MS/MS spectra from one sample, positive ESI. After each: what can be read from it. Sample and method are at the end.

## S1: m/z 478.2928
77.0471 / 60, 82.0768 / 68, 91.0557 / 79, 93.0702 / 87 C7H9+, 95.0852 / 130 C7H11+, 98.0542 / 61, 107.0855 / 69 C8H11+, 112.0486 / 60, 119.0844 / 174 C9H11+, 121.0925 / 72, 122.1024 / 74, 135.1180 / 74, 161.1289 / 96, 165.1611 / 62, 167.1438 / 63, 183.1185 / 80, 184.0763 / 84, 191.1175 / 73, 195.0894 / 72, 199.9502 / 84, 223.1971 / 62, 228.9802 / 68, 232.9709 / 59, 245.2265 / 59 C18H29+, 264.2248 / 66, 267.1308 / 87, 289.1729 / 73, 306.2802 / 62, 328.6628 / 70, 337.2717 / 999 C21H37O3+, 338.2764 / 185, 339.2882 / 509 C21H39O3+, 340.2896 / 72, 340.9137 / 75, 408.7458 / 77, 445.1519 / 76
Best ion formula, uncertain: C23H45NO7P+. Confidence 0.89. RT = 365 s

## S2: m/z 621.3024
77.0412 / 43, 82.0735 / 43, 93.0707 / 84 C7H9+, 95.0852 / 91 C7H11+, 107.0838 / 61, 119.0855 / 159 C9H11+, 129.0577 / 96, 131.0832 / 113, 133.1068 / 75, 157.0949 / 67, 161.0982 / 46, 162.1365 / 43, 163.1501 / 41, 171.1127 / 83, 173.0233 / 98, 173.0915 / 60, 185.1325 / 95 C14H17+, 203.1799 / 273 C15H23+, 235.1030 / 48, 245.2316 / 56, 261.0384 / 51 C13H9O6+, 261.1348 / 52, 269.2256 / 212 C20H29+, 270.2321 / 48, 283.0184 / 127, 299.1814 / 48, 311.0919 / 42 C18H15O5+, 337.2648 / 97, 349.1292 / 41, 361.2731 / 999 C23H37O3+, 362.2751 / 331, 363.2758 / 45
Best ion formula, uncertain: C29H50O12P+. Another ion of the same compound would help confirm this. Confidence 0.75. RT = 372 s

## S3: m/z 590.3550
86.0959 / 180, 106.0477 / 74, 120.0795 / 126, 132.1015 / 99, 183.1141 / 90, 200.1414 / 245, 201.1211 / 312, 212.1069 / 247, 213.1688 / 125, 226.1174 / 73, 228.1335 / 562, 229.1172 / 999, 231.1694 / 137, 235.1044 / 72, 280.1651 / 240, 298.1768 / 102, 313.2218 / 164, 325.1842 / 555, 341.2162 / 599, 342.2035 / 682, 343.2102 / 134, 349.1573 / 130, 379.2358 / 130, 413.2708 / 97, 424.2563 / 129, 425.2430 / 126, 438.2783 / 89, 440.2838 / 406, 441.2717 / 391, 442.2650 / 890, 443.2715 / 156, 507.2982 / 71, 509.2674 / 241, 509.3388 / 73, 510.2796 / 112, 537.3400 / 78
Fragments with one fitting formula: 132.1015 C6H14NO2+, 86.0959 C5H12N+. RT = 287 s

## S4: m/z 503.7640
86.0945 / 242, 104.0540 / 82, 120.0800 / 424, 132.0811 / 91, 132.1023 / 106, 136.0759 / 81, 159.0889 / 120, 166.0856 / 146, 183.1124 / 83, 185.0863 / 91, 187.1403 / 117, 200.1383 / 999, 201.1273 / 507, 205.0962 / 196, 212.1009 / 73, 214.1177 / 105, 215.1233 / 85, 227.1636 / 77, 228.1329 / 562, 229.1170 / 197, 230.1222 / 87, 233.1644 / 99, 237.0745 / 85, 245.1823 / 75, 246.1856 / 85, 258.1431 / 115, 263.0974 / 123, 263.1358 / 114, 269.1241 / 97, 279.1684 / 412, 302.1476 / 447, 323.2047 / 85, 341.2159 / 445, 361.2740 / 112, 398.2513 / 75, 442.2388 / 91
Fragments with one fitting formula: 136.0759 C8H10NO+, 132.1023 C6H14NO2+, 132.0811 C9H10N+, 120.0800 C8H10N+. RT = 257 s

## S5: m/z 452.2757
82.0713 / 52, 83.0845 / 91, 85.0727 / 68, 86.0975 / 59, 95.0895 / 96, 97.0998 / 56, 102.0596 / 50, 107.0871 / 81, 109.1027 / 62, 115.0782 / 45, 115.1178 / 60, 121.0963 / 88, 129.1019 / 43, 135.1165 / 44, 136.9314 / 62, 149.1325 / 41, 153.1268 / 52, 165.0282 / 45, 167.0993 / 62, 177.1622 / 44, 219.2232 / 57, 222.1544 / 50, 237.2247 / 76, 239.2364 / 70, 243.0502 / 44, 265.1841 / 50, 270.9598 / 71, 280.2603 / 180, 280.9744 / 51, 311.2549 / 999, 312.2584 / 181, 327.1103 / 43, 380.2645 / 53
Best ion formula, uncertain: C21H43NO7P+. RT = 374 s

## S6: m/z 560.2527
84.0823 / 148, 86.0944 / 108, 88.0448 / 130, 103.0567 / 97 C5H11S+, 110.0709 / 130 C5H8N3+, 114.9653 / 109, 120.0809 / 302 C8H10N+, 129.1045 / 96, 132.0979 / 110, 141.0667 / 137, 144.0843 / 275 C7H14NS+, 147.0786 / 94, 159.0923 / 999 C10H11N2+, 165.1010 / 185 C9H13N2O+, 167.0825 / 138, 170.0613 / 158 C6H10N4S+•, 175.1146 / 109 C9H19OS+, 185.1628 / 103, 201.1285 / 124, 205.0993 / 104 C8H17N2O2S+, 209.1554 / 107, 217.1367 / 178 C10H21N2OS+, 227.1168 / 129, 230.1396 / 118 C12H16N5+, 233.1656 / 101, 240.1329 / 151 C11H18N3O3+, 301.1596 / 189 C17H23N3S+•, 313.1490 / 131 C13H21N4O5+, 314.1575 / 161 C19H24NOS+, 351.1848 / 162, 381.1622 / 160 C22H25N2O2S+, 383.1951 / 128, 434.7059 / 125, 477.8278 / 123, 479.2196 / 99 C24H35N2O6S+ (loss of C3H3N3), 513.2200 / 104
Best ion formula, uncertain: C27H38N5O6S+. Confidence 0.50. RT = 278 s

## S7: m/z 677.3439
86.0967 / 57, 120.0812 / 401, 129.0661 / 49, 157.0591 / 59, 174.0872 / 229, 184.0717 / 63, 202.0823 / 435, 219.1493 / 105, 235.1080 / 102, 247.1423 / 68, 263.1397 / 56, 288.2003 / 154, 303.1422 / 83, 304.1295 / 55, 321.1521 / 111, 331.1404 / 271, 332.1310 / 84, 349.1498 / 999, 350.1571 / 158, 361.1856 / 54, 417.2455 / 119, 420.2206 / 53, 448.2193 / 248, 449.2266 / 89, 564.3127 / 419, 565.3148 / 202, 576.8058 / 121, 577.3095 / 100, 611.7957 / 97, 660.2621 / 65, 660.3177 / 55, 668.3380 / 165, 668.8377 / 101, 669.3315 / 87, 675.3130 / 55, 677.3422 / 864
Fragments with one fitting formula: 120.0812 C8H10N+, 86.0967 C5H12N+. RT = 277 s

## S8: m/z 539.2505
84.0432 / 88, 86.0960 / 138 C5H12N+, 120.0797 / 894 C8H10N+, 121.0840 / 148, 129.1003 / 131, 136.0762 / 239 C8H10NO+, 146.1292 / 71 C6H16N3O+, 159.0900 / 107, 166.0875 / 237, 173.1259 / 107, 183.1148 / 92, 186.0900 / 62, 187.1120 / 64 C13H15O+, 197.1291 / 78, 204.1015 / 155 C12H14NO2+, 209.1013 / 92 C8H17O6+, 215.1231 / 81, 215.1461 / 102, 219.1482 / 117 C13H19N2O+, 226.1165 / 62, 226.1749 / 64, 229.1536 / 81 C11H21N2O3+, 231.1106 / 231, 249.0953 / 66, 249.1216 / 208, 250.1238 / 72, 263.1392 / 999 C14H19N2O3+, 264.1406 / 181, 265.1531 / 70 C14H21N2O3+, 273.1368 / 67 C19H17N2+, 277.1169 / 63 C14H17N2O4+, 283.1450 / 60, 292.1257 / 61, 350.1349 / 67 C16H20N3O6+, 357.1776 / 63, 397.2103 / 68 C23H29N2O4+
Best ion formula, uncertain: C28H35N4O7+. A better scan would help confirm this. Confidence 0.81. RT = 255 s

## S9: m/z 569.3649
86.0964 / 83 C5H12N+, 129.1015 / 94 C6H13N2O+, 136.0751 / 122 C8H10NO+, 185.1600 / 72, 199.1811 / 366, 200.1386 / 80 C9H18N3O2+, 200.1836 / 124, 201.1219 / 317, 213.1581 / 436, 227.1755 / 999 C12H23N2O2+, 228.1715 / 116, 229.1201 / 200, 229.1549 / 792 C11H21N2O3+, 230.1618 / 116, 231.1689 / 278 C11H23N2O3+, 242.1490 / 102 C11H20N3O3+, 243.1255 / 66, 263.1396 / 68 C14H19N2O3+, 326.2461 / 102 C22H32NO+, 328.2270 / 100 C21H30NO2+, 340.2600 / 786, 341.2123 / 69 C11H29N6O6+, 341.2580 / 186 C22H33N2O+, 344.2531 / 212 C17H34N3O4+, 345.2630 / 67, 354.2413 / 69, 398.7656 / 129, 411.3330 / 132 C22H43N4O3+, 412.3358 / 85, 439.3288 / 417, 440.3254 / 216, 440.3694 / 65, 441.3344 / 76, 469.3072 / 79, 470.2646 / 129, 534.3437 / 85
C27H49N6O7+; most likely C27H48N6O7 as [M+H]+. No structure assigned. A better scan would help confirm this. Confidence 0.75. RT = 276 s

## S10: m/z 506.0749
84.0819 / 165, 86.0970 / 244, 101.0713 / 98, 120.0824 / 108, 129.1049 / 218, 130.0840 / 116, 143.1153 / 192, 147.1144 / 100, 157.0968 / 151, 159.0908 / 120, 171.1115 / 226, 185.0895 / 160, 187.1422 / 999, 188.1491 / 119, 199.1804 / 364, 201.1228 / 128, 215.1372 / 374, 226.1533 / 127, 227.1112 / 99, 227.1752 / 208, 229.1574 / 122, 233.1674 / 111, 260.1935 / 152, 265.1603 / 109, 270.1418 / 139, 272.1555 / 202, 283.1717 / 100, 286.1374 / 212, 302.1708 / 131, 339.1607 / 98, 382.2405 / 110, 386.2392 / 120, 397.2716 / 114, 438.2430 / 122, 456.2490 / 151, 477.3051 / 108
Fragments with one fitting formula: 159.0908 C10H11N2+, 157.0968 C7H13N2O2+, 101.0713 C4H9N2O+. RT = 262 s

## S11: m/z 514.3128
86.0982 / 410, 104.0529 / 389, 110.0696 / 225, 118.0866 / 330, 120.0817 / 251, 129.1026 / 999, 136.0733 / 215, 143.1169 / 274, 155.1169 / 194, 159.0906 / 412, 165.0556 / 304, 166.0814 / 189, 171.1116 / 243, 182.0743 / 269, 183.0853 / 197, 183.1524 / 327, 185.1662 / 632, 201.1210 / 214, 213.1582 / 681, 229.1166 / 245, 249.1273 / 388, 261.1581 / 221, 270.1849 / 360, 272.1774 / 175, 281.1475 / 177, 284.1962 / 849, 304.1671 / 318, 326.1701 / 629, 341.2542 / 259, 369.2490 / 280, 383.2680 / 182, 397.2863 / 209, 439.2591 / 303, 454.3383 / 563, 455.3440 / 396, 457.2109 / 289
Fragments with one fitting formula: 129.1026 C6H13N2O+, 118.0866 C5H12NO2+. RT = 258 s

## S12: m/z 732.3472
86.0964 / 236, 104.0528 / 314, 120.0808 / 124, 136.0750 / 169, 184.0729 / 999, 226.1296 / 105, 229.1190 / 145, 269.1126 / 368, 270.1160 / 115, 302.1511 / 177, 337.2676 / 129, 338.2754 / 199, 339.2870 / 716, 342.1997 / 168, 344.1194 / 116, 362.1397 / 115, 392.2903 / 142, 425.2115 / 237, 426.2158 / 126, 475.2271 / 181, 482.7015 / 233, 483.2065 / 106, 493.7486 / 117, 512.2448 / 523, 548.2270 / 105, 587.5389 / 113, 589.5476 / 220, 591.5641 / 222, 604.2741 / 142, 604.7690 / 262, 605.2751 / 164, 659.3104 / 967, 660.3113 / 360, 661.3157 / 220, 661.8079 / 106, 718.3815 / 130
Fragments with one fitting formula: 120.0808 C8H10N+, 86.0964 C5H12N+. RT = 355 s

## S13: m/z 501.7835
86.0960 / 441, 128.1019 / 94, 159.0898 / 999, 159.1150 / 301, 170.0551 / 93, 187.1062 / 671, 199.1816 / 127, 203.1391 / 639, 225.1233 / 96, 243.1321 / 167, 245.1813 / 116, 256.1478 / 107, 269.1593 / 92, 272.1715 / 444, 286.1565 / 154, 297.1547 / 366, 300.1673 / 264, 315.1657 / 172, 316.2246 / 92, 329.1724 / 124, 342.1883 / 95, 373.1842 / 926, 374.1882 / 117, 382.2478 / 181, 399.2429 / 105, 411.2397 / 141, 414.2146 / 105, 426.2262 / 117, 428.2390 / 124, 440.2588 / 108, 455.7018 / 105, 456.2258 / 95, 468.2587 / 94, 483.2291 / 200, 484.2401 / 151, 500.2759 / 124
Fragments with one fitting formula: 170.0551 C6H8N3O3+, 86.0960 C5H12N+. RT = 266 s

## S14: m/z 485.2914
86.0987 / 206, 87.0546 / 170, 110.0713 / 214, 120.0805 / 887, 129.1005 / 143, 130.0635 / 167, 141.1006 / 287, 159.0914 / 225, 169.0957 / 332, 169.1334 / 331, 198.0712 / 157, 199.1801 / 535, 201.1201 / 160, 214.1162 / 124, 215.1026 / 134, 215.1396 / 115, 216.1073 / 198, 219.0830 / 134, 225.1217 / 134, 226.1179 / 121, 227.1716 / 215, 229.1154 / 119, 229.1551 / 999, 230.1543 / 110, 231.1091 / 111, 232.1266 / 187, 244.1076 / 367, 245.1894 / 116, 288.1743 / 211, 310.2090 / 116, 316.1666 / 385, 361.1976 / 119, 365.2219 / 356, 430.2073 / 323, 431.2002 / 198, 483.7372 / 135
Fragments with one fitting formula: 169.1334 C9H17N2O+, 159.0914 C10H11N2+, 120.0805 C8H10N+, 87.0546 C3H7N2O+. RT = 267 s

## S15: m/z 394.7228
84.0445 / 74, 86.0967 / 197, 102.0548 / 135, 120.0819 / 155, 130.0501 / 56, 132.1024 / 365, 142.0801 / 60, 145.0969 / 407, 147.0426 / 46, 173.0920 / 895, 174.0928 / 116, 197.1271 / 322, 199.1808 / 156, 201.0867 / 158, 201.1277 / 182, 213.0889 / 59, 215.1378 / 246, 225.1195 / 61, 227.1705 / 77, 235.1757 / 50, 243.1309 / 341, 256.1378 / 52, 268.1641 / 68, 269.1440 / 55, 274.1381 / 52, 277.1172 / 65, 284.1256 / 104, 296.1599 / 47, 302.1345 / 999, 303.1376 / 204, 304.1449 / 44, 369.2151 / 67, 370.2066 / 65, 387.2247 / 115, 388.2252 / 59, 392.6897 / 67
Fragments with one fitting formula: 173.0920 C7H13N2O3+, 145.0969 C6H13N2O2+, 130.0501 C5H8NO3+, 102.0548 C4H8NO2+, 86.0967 C5H12N+, 84.0445 C4H6NO+. RT = 251 s

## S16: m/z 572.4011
81.0690 / 59 C6H9+, 82.0765 / 49, 84.0814 / 51 C5H10N+, 84.0998 / 56, 109.0972 / 72, 120.0802 / 163 C8H10N+, 129.1006 / 999, 130.1095 / 65, 139.0850 / 42, 147.0441 / 42 C9H7O2+, 165.0141 / 51 C3H5N2O6+, 169.1341 / 80 C9H17N2O+, 171.1121 / 122 C8H15N2O2+, 186.1200 / 111, 195.1321 / 41, 199.0723 / 50, 202.1167 / 49, 208.1113 / 57 C15H14N+, 213.0838 / 44, 216.9737 / 44, 235.1091 / 42, 269.1588 / 63 C11H25O7+, 282.9812 / 46, 305.1788 / 97, 316.1176 / 42, 343.1577 / 53, 435.3298 / 57 C23H47O7+, 436.3343 / 59, 441.2148 / 49, 465.3411 / 63 C25H45N4O4+, 479.0193 / 56, 483.3570 / 64, 539.2783 / 43, 548.2152 / 68, 568.4219 / 50, 572.4012 / 218 C28H54N5O7+ precursor
C28H54N5O7+; most likely C28H53N5O7 as [M+H]+. No structure assigned. A better scan would help confirm this. Confidence 0.89. RT = 351 s.
Candidates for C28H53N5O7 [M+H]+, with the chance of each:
  CCCCCCCCCCCCCC(=O)NCC(=O)NC(CCCCN)C(=O)NC(CO)C(=O)NC(C)C(=O)O (in silico): 10%
  something else: 90%

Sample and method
Source: Homo sapiens
Acquired on: maXis
Clinical group: cystic fibrosis
Material: sputum
Method: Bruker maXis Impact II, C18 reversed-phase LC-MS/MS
Extract: ethyl acetate and methanol
Project: Longitudinal CF Sputum Samples
